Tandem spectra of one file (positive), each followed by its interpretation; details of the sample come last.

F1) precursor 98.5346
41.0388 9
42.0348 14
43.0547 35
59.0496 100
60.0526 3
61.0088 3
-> No confident formula. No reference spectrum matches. RT = 58 s

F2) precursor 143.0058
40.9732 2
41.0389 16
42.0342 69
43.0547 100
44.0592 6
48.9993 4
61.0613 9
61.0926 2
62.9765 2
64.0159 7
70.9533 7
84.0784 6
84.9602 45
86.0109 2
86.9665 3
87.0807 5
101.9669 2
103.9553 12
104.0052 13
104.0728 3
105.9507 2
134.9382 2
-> No confident formula. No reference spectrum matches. RT = 93 s

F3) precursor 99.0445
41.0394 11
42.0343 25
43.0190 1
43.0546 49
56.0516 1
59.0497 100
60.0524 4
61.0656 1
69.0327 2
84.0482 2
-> By mass alone: 59.0497 C3H7O+, 43.0546 C3H7+, 42.0343 C2H4N+, 41.0394 C3H5+. No confident formula. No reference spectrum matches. RT = 225 s

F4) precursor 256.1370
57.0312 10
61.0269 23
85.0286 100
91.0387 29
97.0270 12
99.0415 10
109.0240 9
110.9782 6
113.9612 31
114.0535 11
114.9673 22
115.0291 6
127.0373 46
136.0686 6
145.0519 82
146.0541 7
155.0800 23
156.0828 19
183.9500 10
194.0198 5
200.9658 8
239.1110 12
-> Tentative composition C9H22NO7+. The call may need more than this one scan. Much of the strong signal is not assigned to this ion. RT = 396 s

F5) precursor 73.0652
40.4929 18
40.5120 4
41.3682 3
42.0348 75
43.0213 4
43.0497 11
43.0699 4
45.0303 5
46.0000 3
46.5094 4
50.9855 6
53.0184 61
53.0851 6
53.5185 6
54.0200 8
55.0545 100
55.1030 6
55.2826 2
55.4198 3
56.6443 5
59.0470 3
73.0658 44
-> Tentative composition C4H9O+. The call may need more than this one scan. Much of the strong signal is not assigned to this ion. RT = 646 s

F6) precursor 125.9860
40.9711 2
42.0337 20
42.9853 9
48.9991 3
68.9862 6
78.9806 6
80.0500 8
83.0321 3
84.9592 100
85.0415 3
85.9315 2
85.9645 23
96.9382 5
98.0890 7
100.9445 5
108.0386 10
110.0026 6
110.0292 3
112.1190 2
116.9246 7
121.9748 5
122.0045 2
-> No confident formula. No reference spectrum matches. RT = 691 s

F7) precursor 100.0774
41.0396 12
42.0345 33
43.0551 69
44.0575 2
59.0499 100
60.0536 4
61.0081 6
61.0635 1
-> By mass alone: 59.0499 C3H7O+, 43.0551 C3H7+, 42.0345 C2H4N+. No confident formula. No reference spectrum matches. RT = 859 s

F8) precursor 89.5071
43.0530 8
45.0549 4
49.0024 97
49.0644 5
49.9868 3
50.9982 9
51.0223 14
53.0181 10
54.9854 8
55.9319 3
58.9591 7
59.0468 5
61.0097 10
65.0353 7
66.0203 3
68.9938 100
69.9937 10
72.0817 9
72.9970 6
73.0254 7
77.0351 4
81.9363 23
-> No confident formula. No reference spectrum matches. RT = 963 s

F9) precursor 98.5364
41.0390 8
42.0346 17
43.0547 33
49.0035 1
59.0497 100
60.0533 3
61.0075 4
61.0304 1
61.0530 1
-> No confident formula. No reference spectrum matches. RT = 1095 s

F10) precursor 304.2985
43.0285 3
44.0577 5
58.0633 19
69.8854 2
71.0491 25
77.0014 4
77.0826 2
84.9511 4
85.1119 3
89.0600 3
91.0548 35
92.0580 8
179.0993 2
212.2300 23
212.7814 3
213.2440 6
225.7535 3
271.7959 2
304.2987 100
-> Tentative composition C21H38N+. RT = 1814 s

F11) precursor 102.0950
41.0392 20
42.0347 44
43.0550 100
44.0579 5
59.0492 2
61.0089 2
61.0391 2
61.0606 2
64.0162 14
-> No confident formula. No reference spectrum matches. RT = 1844 s

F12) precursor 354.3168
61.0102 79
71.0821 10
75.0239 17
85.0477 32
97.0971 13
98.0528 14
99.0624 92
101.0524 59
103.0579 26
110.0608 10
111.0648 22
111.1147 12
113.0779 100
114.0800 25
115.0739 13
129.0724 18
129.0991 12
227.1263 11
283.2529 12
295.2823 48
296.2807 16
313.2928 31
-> By mass alone: 110.0608 C6H8NO+. No confident formula. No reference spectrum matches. RT = 1976 s

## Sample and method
Sample origin: Fraxinus excelsior
Acquired on: 6520 Q-TOF LC/MS (Agilent)
Study design: Untargeted leaf metabolomics of ash (Fraxinus excelsior) trees with low or high susceptibility to ash dieback caused by Hymenoscyphus fraxineus. Five tolerant and five susceptible genotypes were each sampled in triplicate to find discriminating features such as iridoid glycosides.
Sample: extract: 80% methanol; material: leaf; genotype: tree genotype D; health: low susceptibility to ash dieback (tolerant)
Dataset: MetaboLights MTBLS372 - GNPS Metabolomic profiling of Fraxinus excelsior genotypes tolerant or susceptible to ash dieback disease reveals changes in iridoid glycosides
